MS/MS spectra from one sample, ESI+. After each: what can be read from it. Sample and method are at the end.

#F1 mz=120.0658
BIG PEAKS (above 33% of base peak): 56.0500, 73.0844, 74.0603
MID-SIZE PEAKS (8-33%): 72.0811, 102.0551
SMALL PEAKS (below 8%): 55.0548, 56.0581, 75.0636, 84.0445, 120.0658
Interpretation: [M+H]+ of C4H9NO3; best candidate, uncertain: threonine, CC(O)C(N)C(=O)O. Retention time: 15 s.
Possible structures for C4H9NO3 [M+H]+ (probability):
  threonine, CC(O)C(N)C(=O)O 0.65
  something else 0.35
Assigned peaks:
  56.0500 C3H6N+ (loss of CH2O2 + H2O)
  74.0603 C3H8NO+ (loss of CH2O2)
  102.0551 C4H8NO2+ (loss of H2O)
  120.0658 precursor

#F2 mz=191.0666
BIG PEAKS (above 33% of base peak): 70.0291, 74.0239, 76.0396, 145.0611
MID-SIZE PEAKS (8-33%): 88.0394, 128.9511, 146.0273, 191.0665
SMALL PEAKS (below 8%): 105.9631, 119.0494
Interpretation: [M+H]+ of C6H10N2O5; best candidate, uncertain: H-ASP(GLY-OH)-OH, NC(CC(=O)NCC(=O)O)C(=O)O. Retention time: 18 s.
Possible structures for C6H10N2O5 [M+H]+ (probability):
  H-ASP(GLY-OH)-OH, NC(CC(=O)NCC(=O)O)C(=O)O 0.53
  NC(CC(=O)O)C(=O)NCC(=O)O 0.08
  something else 0.39
Assigned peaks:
  70.0291 C3H4NO+ (loss of C3H7NO4)
  74.0239 C2H4NO2+ (loss of C4H7NO3)
  76.0396 C2H6NO2+ (loss of C4H5NO3)
  88.0394 C3H6NO2+ (loss of C3H5NO3)
  145.0611 C5H9N2O3+ (loss of CH2O2)
  191.0665 precursor

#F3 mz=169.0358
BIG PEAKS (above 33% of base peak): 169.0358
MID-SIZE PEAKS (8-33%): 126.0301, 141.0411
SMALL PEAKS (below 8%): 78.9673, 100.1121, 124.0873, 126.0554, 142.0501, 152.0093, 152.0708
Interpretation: [M+H]+ of C5H4N4O3; best candidate, uncertain: Uric acid, O=c1[nH]c(=O)c2[nH]c(O)nc2[nH]1. Retention time: 20 s.
Possible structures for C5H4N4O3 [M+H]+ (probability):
  Uric acid, O=c1[nH]c(=O)c2[nH]c(O)nc2[nH]1 0.58
  2,4-dihydro-1H-pyrazolo[4,3-d]pyrimidine-3,5,7-trione, O=c1[nH]c(=O)c2[nH][nH]c(=O)c2[nH]1 0.04
  something else 0.38
Assigned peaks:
  126.0301 C4H4N3O2+ (loss of HNCO)
  141.0411 C4H5N4O2+ (loss of CO)
  169.0358 precursor

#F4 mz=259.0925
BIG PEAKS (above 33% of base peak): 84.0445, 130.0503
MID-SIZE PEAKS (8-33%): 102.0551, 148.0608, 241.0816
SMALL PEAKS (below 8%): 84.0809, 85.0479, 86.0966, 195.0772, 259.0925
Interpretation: [M+H-H2O]+ of C10H16N2O7; a weak lead is Glu-glu, NC(CCC(=O)O)C(=O)NC(CCC(=O)O)C(=O)O or something close to it. Class: Carboxylic acids and derivatives. Retention time: 22 s.
Possible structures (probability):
  Glu-glu, NC(CCC(=O)O)C(=O)NC(CCC(=O)O)C(=O)O as [M+H-H2O]+ 0.53
  PyroGlu-Glu, O=C(O)CCC(NC(=O)C1CCC(=O)N1)C(=O)O as [M+H]+ 0.17
  .gamma.-Glutamyl-L-glutamic Acid, NC(CCC(=O)NC(CCC(=O)O)C(=O)O)C(=O)O as [M+H-H2O]+ 0.08
  something else 0.22
Assigned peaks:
  84.0445 C4H6NO+ (loss of C6H9NO5)
  84.0809 C5H10N+ (loss of C5H5NO6)
  86.0966 C5H12N+ (loss of C5H3NO6)
  102.0551 C4H8NO2+ (loss of C6H7NO4)
  130.0503 C5H8NO3+ (loss of C5H7NO3)
  148.0608 C5H10NO4+ (loss of C5H5NO2)
  195.0772 C9H11N2O3+ (loss of CH2O2 + H2O)
  241.0816 C10H13N2O5+ (loss of H2O)
  259.0925 precursor

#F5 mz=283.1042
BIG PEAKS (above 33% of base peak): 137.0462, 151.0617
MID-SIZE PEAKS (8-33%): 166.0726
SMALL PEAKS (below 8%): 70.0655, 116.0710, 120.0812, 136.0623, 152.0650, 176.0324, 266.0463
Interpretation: C11H15N4O5+; most likely C11H14N4O5 as [M+H]+. No structure assigned. Retention time: 29 s.
Possible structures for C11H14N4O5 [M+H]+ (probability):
  6-O-methylinosine, COc1ncnc2c1ncn2C1OC(CO)C(O)C1O 0.07
  1-Methylinosine, Cn1cnc2c(ncn2C2OC(CO)C(O)C2O)c1=O 0.06
  something else 0.87
Assigned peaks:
  70.0655 C4H8N+
  116.0710 C5H10NO2+ (loss of C6H5N3O3)
  120.0812 C8H10N+ (loss of C3H5N3O5)
  137.0462 C5H5N4O+ (loss of C6H10O4)
  151.0617 C6H7N4O+ (loss of C5H8O4)

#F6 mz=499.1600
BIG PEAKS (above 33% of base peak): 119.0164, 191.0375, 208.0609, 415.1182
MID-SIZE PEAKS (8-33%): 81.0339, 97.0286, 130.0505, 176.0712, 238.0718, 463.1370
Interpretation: Small ions: 130.0505 C5H8NO3+, 97.0286 C5H5O2+, 81.0339 C5H5O+. Retention time: 35 s.

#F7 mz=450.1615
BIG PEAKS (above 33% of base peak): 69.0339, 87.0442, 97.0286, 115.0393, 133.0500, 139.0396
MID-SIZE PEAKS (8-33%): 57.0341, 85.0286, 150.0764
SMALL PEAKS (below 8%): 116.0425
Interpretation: [M+NH4]+ of C18H24O12; a weak lead is O=C(O)c1ccc(OC2OC(COC3OCC(O)(CO)C3O)C(O)C(O)C2O)cc1 or something close to it. Retention time: 40 s.
Possible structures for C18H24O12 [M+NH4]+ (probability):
  Apiosylglucosyl 4-hydroxybenzoate, O=C(OC1OC(COC2OCC(O)(CO)C2O)C(O)C(O)C1O)c1ccc(O)cc1 0.24
  O=C(O)c1ccc(OC2OC(COC3OCC(O)(CO)C3O)C(O)C(O)C2O)cc1 0.10
  O=C(O)c1ccc(OC2OC(CO)C(O)C(O)C2OC2OCC(O)(CO)C2O)cc1 (in silico) 0.05
  something else 0.61
Assigned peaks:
  57.0341 C3H5O+
  69.0339 C4H5O+
  85.0286 C4H5O2+
  87.0442 C4H7O2+
  97.0286 C5H5O2+
  115.0393 C5H7O3+
  133.0500 C5H9O4+
  139.0396 C7H7O3+
  150.0764 C5H12NO4+

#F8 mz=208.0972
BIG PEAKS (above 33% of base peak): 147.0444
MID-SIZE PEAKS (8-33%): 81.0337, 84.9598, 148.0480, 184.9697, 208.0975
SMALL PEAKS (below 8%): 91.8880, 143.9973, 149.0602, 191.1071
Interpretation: Tentative composition C11H14NO3+. Retention time: 124 s.
Assigned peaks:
  81.0337 C5H5O+ (loss of C6H9NO2)
  147.0444 C9H7O2+ (loss of C2H7NO)
  149.0602 C9H9O2+ (loss of C2H5NO)
  208.0975 precursor

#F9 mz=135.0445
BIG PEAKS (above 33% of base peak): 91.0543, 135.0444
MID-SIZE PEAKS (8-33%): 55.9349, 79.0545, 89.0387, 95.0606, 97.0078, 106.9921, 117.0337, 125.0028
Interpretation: Tentative composition C8H7O2+. Retention time: 129 s.

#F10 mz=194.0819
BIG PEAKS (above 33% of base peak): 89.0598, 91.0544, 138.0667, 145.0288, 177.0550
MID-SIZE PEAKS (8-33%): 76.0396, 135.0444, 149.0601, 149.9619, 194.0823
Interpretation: C10H12NO3+; most likely C10H11NO3 as [M+H]+. No structure assigned. Retention time: 132 s.
Assigned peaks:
  76.0396 C2H6NO2+ (loss of C8H6O)
  89.0598 C4H9O2+ (loss of C6H3NO)
  91.0544 C7H7+ (loss of C3H5NO3)
  135.0444 C8H7O2+ (loss of C2H5NO)
  145.0288 C9H5O2+ (loss of CH7NO)
  149.0601 C9H9O2+ (loss of CH3NO)
  177.0550 C10H9O3+ (loss of NH3)
  194.0823 precursor

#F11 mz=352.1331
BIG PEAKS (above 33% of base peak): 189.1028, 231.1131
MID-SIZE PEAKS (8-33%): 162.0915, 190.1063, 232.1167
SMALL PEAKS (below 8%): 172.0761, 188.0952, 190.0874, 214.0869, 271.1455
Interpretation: Ranked ion formulas (unconfirmed): C16H22N3O4S+ (score 0.75, explains 76%). Assuming C16H22N3O4S+: fragments: 231.1131 C13H15N2O2+, 189.1028 C11H13N2O+, 162.0915 C10H12NO+. Retention time: 135 s.

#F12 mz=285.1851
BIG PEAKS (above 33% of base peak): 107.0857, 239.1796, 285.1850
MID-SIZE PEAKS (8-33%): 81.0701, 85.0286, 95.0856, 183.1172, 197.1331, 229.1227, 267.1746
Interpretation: Precursor loses H2O to 267.1746, CH2O2 to 239.1796, C4H8 to 229.1227. Small ions: 107.0857 C8H11+, 95.0856 C7H11+, 85.0286 C4H5O2+, 81.0701 C6H9+. Retention time: 165 s.

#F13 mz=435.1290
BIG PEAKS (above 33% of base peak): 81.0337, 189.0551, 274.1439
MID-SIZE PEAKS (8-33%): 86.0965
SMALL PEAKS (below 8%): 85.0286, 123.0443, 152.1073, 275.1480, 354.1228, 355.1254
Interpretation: Small ions: 86.0965 C5H12N+, 85.0286 C4H5O2+, 81.0337 C5H5O+. Retention time: 178 s.

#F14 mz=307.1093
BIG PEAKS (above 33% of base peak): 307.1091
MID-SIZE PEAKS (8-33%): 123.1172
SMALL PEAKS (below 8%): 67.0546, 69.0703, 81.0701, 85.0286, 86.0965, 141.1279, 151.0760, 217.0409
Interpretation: Small ions: 151.0760 C9H11O2+, 141.1279 C9H17O+, 123.1172 C9H15+, 86.0965 C5H12N+, 85.0286 C4H5O2+, 81.0701 C6H9+, 69.0703 C5H9+, 67.0546 C5H7+. Often a marker: 86.0965 (leucine or isoleucine immonium); isomers are possible. Retention time: 183 s.

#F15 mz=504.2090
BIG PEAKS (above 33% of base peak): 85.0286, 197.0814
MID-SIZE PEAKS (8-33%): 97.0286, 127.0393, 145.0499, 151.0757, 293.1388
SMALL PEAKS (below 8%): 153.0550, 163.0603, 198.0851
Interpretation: C22H34NO12+; most likely C22H30O12 as [M+NH4]+. No structure assigned. This scan alone may not settle the call. Retention time: 183 s.
Assigned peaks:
  85.0286 C4H5O2+
  97.0286 C5H5O2+
  127.0393 C6H7O3+
  145.0499 C6H9O4+
  151.0757 C9H11O2+
  153.0550 C8H9O3+
  163.0603 C6H11O5+
  197.0814 C10H13O4+
  293.1388 C16H21O5+

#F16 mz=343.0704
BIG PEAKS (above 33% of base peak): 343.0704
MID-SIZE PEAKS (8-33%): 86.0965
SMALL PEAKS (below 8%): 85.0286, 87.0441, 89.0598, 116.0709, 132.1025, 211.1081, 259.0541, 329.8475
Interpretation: Small ions: 132.1025 C6H14NO2+, 116.0709 C5H10NO2+, 89.0598 C4H9O2+, 87.0441 C4H7O2+, 86.0965 C5H12N+, 85.0286 C4H5O2+. Often a marker: 89.0598 (polyethylene glycol unit), 86.0965 (leucine or isoleucine immonium); isomers are possible. Retention time: 184 s.

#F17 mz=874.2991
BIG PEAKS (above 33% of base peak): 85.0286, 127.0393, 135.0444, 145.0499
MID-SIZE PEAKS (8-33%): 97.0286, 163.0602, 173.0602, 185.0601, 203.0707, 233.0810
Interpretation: [M+NH4]+ of C38H48O22; a weak lead is OCC1OC(OCC2OC(Oc3cc4c(cc3C3OCC5C(c6ccc7c(c6)OCO7)OCC35)OCO4)C(OC3OC(CO)C(O)C(O)C3O)C(O)C2O)C(O)C(O)C1O or something close to it. Retention time: 185 s.
Possible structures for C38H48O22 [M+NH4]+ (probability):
  OCC1OC(OCC2OC(Oc3cc4c(cc3C3OCC5C(c6ccc7c(c6)OCO7)OCC35)OCO4)C(OC3OC(CO)C(O)C(O)C3O)C(O)C2O)C(O)C(O)C1O 0.24
  OCC1OC(OCC2OC(Oc3cc4c(cc3C3OCC5C(c6ccc7c(c6)OCO7)OCC35)OCO4)C(O)C(OC3OC(CO)C(O)C(O)C3O)C2O)C(O)C(O)C1O 0.12
  OCC1OC(OCC2OC(OCC3OC(Oc4cc5c(cc4C4OCC6C(c7ccc8c(c7)OCO8)OCC46)OCO5)C(O)C(O)C3O)C(O)C(O)C2O)C(O)C(O)C1O 0.11
  OCC1OC(OCC2OC(Oc3cc(C4OCC5C(c6ccc7c(c6)OCO7)OCC45)cc4c3OCO4)C(OC3OC(CO)C(O)C(O)C3O)C(O)C2O)C(O)C(O)C1O 0.05
  something else 0.48
Assigned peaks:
  85.0286 C4H5O2+
  97.0286 C5H5O2+
  127.0393 C6H7O3+
  135.0444 C8H7O2+
  145.0499 C6H9O4+
  163.0602 C6H11O5+
  173.0602 C11H9O2+
  185.0601 C12H9O2+
  203.0707 C12H11O3+
  233.0810 C13H13O4+

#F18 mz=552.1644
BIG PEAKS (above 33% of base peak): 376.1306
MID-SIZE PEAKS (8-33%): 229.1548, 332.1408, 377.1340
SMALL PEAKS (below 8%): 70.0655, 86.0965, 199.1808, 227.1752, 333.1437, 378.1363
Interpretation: Tentative composition C24H27FN3O11+. Retention time: 187 s.
Assigned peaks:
  70.0655 C4H8N+
  229.1548 C11H21N2O3+
  376.1306 C18H19FN3O5+ (loss of C6H8O6)

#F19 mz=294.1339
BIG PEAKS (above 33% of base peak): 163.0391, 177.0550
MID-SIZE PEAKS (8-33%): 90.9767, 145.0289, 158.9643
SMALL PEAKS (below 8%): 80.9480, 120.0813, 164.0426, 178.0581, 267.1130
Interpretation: Tentative composition C15H20NO5+. Retention time: 195 s.
Assigned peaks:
  120.0813 C8H10N+ (loss of C7H10O5)
  145.0289 C9H5O2+ (loss of C6H15NO3)
  163.0391 C9H7O3+ (loss of C6H13NO2)
  177.0550 C10H9O3+ (loss of C5H11NO2)

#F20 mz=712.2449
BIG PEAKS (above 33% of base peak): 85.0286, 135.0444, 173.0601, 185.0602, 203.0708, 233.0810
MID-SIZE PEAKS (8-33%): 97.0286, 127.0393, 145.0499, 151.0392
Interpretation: [M+NH4]+ of C32H38O17; a weak lead is OCC1OC(OC2C(O)C(CO)OC(Oc3cc4c(cc3C3OCC5C(c6ccc7c(c6)OCO7)OCC35)OCO4)C2O)C(O)C(O)C1O or something close to it. Retention time: 200 s.
Possible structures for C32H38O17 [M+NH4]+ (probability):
  Sesaminol glucosyl-(1->2)-glucoside, OCC1OC(OC2C(Oc3cc4c(cc3C3OCC5C(c6ccc7c(c6)OCO7)OCC35)OCO4)OC(CO)C(O)C2O)C(O)C(O)C1O 0.15
  OCC1OC(OC2C(CO)OC(Oc3cc4c(cc3C3OCC5C(c6ccc7c(c6)OCO7)OCC35)OCO4)C(O)C2O)C(O)C(O)C1O 0.14
  OCC1OC(OC2C(O)C(CO)OC(Oc3cc4c(cc3C3OCC5C(c6ccc7c(c6)OCO7)OCC35)OCO4)C2O)C(O)C(O)C1O 0.11
  Neocuscutoside C, OCC1OC(OCC2OC(Oc3cc4c(cc3C3OCC5C(c6ccc7c(c6)OCO7)OCC35)OCO4)C(O)C(O)C2O)C(O)C(O)C1O 0.05
  something else 0.55
Assigned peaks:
  85.0286 C4H5O2+
  97.0286 C5H5O2+
  127.0393 C6H7O3+
  135.0444 C8H7O2+
  145.0499 C6H9O4+
  151.0392 C8H7O3+
  173.0601 C11H9O2+
  185.0602 C12H9O2+
  203.0708 C12H11O3+
  233.0810 C13H13O4+

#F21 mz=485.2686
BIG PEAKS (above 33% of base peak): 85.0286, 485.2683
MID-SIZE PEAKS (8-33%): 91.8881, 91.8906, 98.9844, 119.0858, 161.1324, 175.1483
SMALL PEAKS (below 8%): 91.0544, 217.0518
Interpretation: Small ions: 161.1324 C12H17+, 119.0858 C9H11+, 91.0544 C7H7+, 85.0286 C4H5O2+. Retention time: 202 s.

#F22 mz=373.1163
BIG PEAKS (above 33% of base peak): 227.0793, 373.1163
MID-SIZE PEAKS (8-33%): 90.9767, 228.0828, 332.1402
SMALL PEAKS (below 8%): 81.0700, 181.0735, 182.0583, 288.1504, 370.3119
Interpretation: Tentative composition C20H18N2NaO4+. Retention time: 216 s.
Assigned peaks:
  81.0700 C6H9+
  181.0735 C10H10N2Na+ (loss of C10H8O4)
  182.0583 C10H9NNaO+ (loss of C10H9NO3)
  227.0793 C11H12N2NaO2+ (loss of C9H6O2)
  373.1163 precursor

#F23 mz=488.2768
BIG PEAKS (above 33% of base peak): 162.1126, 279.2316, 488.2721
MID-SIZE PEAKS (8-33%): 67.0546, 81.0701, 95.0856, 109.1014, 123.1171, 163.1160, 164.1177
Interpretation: Ranked ion formulas (unconfirmed): C22H44NNaO7P+ (score 0.16, explains 86%). Small ions: 162.1126 C7H16NO3+, 123.1171 C9H15+, 109.1014 C8H13+, 95.0856 C7H11+, 81.0701 C6H9+, 67.0546 C5H7+. Retention time: 262 s.

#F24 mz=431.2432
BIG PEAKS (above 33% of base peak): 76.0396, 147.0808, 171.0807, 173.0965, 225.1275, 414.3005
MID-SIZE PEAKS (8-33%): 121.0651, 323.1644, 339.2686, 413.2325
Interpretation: [M+H]+ of C25H34O6; probably Budesonide, CCCC1OC2CC3C4CCC5=CC(=O)C=CC5(C)C4C(O)CC3(C)C2(C(=O)CO)O1 or a near isomer. Class: Steroids and steroid derivatives. Retention time: 263 s.
Possible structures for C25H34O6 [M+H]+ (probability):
  Budesonide, CCCC1OC2CC3C4CCC5=CC(=O)C=CC5(C)C4C(O)CC3(C)C2(C(=O)CO)O1 0.30
  CCCC1OCC2(O)C(=O)C3(C)CC(O)C4C(CCC5=CC(=O)C=CC54C)C3CC2O1 0.11
  CCCC1OC2CC3C4CCC5=CC(=O)C=CC5(C)C4C(O)CC3(C)C(=O)C2(CO)O1 0.08
  CCCC1OC2(CC3C4CCC5=CC(=O)C=CC5(C)C4C(O)CC3(C)C2C(=O)CO)O1 0.07
  CC12C=CC(=O)C=C1CCC1C2C(O)CC2(C)C1CC1OCCCCOC12C(=O)CO 0.04
  something else 0.40
Assigned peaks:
  121.0651 C8H9O+
  147.0808 C10H11O+
  171.0807 C12H11O+
  173.0965 C12H13O+
  225.1275 C16H17O+
  413.2325 C25H33O5+ (loss of H2O)

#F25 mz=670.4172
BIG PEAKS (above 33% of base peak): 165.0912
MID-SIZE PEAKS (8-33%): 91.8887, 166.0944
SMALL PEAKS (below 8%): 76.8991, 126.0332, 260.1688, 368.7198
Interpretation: Tentative composition C35H60NO11+. Retention time: 288 s.
Assigned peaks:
  165.0912 C10H13O2+

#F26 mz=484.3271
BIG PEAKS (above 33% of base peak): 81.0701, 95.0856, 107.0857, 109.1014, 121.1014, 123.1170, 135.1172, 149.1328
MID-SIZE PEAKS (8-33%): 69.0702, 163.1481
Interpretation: C26H46NO7+; most likely C26H42O7 as [M+NH4]+. No structure assigned. Retention time: 335 s.
Assigned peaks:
  69.0702 C5H9+
  81.0701 C6H9+
  95.0856 C7H11+
  107.0857 C8H11+
  109.1014 C8H13+
  121.1014 C9H13+
  123.1170 C9H15+
  135.1172 C10H15+
  149.1328 C11H17+
  163.1481 C12H19+

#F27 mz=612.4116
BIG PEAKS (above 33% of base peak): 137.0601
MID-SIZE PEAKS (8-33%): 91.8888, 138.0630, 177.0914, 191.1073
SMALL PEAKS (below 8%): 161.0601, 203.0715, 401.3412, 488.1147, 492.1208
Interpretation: C33H58NO9+; most likely C33H54O9 as [M+NH4]+. No structure assigned. Class: Prenol lipids. Retention time: 344 s.
Assigned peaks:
  137.0601 C8H9O2+
  161.0601 C10H9O2+
  177.0914 C11H13O2+
  191.1073 C12H15O2+
  203.0715 C12H11O3+
  401.3412 C27H45O2+

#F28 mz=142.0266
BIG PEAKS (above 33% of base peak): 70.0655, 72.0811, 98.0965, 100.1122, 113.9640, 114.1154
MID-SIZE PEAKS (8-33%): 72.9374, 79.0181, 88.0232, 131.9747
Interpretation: Small ions: 79.0181 C5H3O+. Retention time: 347 s.

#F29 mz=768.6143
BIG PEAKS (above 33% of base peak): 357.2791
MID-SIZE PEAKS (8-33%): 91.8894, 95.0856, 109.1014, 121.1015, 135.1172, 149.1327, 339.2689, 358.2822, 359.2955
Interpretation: [M+NH4]+ of C48H78O6; a weak lead is CC(CCC(=O)O)C1CCC2C3CCC4CC(OC(=O)CCC(C)C5CCC6C7C(O)CC8CC(O)CCC8(C)C7CCC56C)CCC4(C)C3CCC12C or something close to it. Retention time: 377 s.
Possible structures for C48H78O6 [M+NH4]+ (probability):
  CC(CCC(=O)O)C1CCC2C3CCC4CC(OC(=O)CCC(C)C5CCC6C7C(O)CC8CC(O)CCC8(C)C7CCC56C)CCC4(C)C3CCC12C 0.06
  CC(CCC(=O)O)C1CCC2C3CCC4CC(OC(=O)CCC(C)C5CCC6C7CC(O)C8CC(O)CCC8(C)C7CCC56C)CCC4(C)C3CCC12C 0.05
  CC(CCC(=O)OC1CCC2(C)C(C1)CC(O)C1C2CCC2(C)C(C(C)CCC(=O)O)CCC12)C1CCC2C3C(O)CC4CCCCC4(C)C3CCC12C 0.04
  something else 0.85
Assigned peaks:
  95.0856 C7H11+
  109.1014 C8H13+
  121.1015 C9H13+
  135.1172 C10H15+
  149.1327 C11H17+
  339.2689 C24H35O+
  357.2791 C24H37O2+
  359.2955 C24H39O2+

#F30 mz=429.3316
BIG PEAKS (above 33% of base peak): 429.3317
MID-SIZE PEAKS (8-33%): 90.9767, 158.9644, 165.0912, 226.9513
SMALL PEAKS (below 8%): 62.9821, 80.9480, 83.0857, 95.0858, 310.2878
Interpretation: Small ions: 95.0858 C7H11+, 83.0857 C6H11+. Retention time: 379 s.

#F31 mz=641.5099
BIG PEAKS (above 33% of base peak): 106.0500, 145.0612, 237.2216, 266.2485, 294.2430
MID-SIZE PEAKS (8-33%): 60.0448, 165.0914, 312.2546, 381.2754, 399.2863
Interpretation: C36H69N2O7+; most likely C36H68N2O7 as [M+H]+. No structure assigned. Retention time: 382 s.
Possible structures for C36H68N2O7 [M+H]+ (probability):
  CC(C)CCCCCCCCCCCC(=O)OC(CCCCCCCCCCC(C)C)CC(=O)NCC(=O)NC(CO)C(=O)O 0.10
  Topostin D (D640), CCCCCCCCCCCCCC(CC(=O)NCC(=O)NC(CO)C(=O)O)OC(=O)CCCCCCCCCCCC(C)C 0.08
  something else 0.82
Assigned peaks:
  60.0448 C2H6NO+
  106.0500 C3H8NO3+
  145.0612 C5H9N2O3+
  165.0914 C10H13O2+
  237.2216 C16H29O+
  266.2485 C17H32NO+
  294.2430 C18H32NO2+
  312.2546 C18H34NO3+
  381.2754 C21H37N2O4+
  399.2863 C21H39N2O5+

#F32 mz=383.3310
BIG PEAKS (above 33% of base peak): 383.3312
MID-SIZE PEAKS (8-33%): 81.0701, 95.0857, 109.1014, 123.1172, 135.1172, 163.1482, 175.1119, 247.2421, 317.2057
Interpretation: Tentative composition C27H43O+. Retention time: 382 s.
Possible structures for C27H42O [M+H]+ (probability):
  Cholest-4,6-Dien-3-One, CC(C)CCCC(C)C1CCC2C3C=CC4=CC(=O)CCC4(C)C3CCC12C 0.15
  something else 0.85
Assigned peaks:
  81.0701 C6H9+
  95.0857 C7H11+
  109.1014 C8H13+
  123.1172 C9H15+
  135.1172 C10H15+
  163.1482 C12H19+
  175.1119 C12H15O+
  247.2421 C18H31+ (loss of C9H12O)
  383.3312 precursor

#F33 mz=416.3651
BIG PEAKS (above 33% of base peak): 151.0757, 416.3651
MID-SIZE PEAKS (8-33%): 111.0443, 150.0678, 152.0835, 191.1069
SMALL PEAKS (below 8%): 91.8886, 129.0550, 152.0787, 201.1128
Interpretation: Small ions: 151.0757 C9H11O2+, 129.0550 C6H9O3+, 111.0443 C6H7O2+. Retention time: 399 s.

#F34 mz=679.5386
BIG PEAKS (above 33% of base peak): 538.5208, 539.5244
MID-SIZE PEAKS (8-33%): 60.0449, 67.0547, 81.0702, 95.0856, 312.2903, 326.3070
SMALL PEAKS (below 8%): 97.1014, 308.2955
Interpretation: A weak lead: PE-Cer 34:0;O3, C36H75N2O7P, [M+H]+. This scan alone may not settle the call. Retention time: 408 s.
Assigned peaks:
  60.0449 C2H6NO+
  67.0547 C5H7+
  81.0702 C6H9+
  95.0856 C7H11+
  97.1014 C7H13+
  308.2955 C20H38NO+
  312.2903 C19H38NO2+
  326.3070 C20H40NO2+
  538.5208 C34H68NO3+ (loss of C2H8NO4P)

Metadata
Source: Homo sapiens
Mass spectrometer: Q Exactive
Preparation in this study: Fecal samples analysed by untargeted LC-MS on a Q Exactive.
Clinical group: inflammatory bowel disease
Material: feces
Project: IBD Stool Samples Metabolomics
Tags: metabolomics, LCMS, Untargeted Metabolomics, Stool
